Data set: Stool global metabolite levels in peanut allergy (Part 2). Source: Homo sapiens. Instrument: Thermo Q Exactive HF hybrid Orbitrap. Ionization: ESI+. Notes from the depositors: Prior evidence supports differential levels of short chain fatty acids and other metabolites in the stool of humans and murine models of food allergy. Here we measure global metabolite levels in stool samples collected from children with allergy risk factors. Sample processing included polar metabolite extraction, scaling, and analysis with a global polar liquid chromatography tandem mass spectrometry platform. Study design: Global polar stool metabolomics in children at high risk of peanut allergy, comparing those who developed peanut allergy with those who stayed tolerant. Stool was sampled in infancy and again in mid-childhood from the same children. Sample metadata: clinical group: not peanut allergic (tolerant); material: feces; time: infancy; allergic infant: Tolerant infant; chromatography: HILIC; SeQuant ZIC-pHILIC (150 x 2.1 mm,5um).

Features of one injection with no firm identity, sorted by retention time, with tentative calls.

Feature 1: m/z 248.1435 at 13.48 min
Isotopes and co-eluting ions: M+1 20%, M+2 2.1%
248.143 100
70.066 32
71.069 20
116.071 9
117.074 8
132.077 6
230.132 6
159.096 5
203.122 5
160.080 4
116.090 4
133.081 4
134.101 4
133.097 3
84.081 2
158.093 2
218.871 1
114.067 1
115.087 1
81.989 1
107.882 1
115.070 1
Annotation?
The ion is C9H19N4O4+. What was isolated is the M+1 isotope of that ion.

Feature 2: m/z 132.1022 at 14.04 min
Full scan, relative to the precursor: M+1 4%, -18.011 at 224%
86.097 100 C5H12N+ loss of CH2O2
60.082 68 C3H10N+ loss of C3H4O2
55.055 34 C4H7+ loss of C2H7NO2
73.066 10 C4H9O+ loss of C2H5NO
132.102 9 C6H14NO2+ precursor
75.052 8
75.090 7
107.873 6
71.992 5
81.890 5
72.072 5
71.961 5
81.996 5
121.081 5
What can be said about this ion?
Likely formula C6H13NO2 ([M+H]+, ion C6H14NO2+). This scan alone may not settle the call. Estimated probability 0.89.
Possible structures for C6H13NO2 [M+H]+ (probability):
  Isoleucine, CCC(C)C(N)C(=O)O (0.27)
  Leucine, CC(C)CC(N)C(=O)O (0.05)
  none of these (0.68)

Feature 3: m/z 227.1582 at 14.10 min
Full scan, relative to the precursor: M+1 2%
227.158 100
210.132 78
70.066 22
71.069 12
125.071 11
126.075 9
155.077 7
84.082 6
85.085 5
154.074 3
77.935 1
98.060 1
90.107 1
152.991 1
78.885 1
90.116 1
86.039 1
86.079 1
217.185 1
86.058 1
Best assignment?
The ion is C11H20N3O2+. What was isolated is the M+1 isotope of that ion.

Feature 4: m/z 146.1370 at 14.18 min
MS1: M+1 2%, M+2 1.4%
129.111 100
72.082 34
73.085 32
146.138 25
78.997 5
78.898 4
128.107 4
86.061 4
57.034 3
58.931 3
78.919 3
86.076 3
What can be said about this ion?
Losses from the precursor: NH3 to 129.111. No formula scored well. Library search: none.

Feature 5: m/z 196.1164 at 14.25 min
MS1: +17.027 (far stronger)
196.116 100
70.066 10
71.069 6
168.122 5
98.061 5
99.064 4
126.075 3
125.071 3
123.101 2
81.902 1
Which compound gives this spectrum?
The ion is C10H15N2O2+. What was isolated is the M+1 isotope of that ion.

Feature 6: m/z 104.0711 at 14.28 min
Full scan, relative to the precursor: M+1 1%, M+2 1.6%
104.071 100 C4H10NO2+ precursor
68.050 39 C4H6N+ loss of 2 H2O
86.061 22 C4H8NO+ loss of H2O
58.066 15 C3H8N+ loss of CH2O2
77.936 1
57.035 1
81.916 1
87.044 1
58.932 1
What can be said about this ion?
Likely formula C4H9NO2 ([M+H]+, ion C4H10NO2+). Estimated probability 0.83.

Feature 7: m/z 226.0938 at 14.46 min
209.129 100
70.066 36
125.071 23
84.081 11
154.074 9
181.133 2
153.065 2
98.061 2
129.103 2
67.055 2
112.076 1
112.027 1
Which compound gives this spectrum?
Low-mass fragments fit 125.071 C6H9N2O+. No formula scored well. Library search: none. The spectrum may be mixed.

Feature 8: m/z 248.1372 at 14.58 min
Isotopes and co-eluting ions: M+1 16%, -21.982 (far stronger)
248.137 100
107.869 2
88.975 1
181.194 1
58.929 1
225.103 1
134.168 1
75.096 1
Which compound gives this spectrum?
The ion is C11H19N3NaO2+. This ion alone may not settle the call.
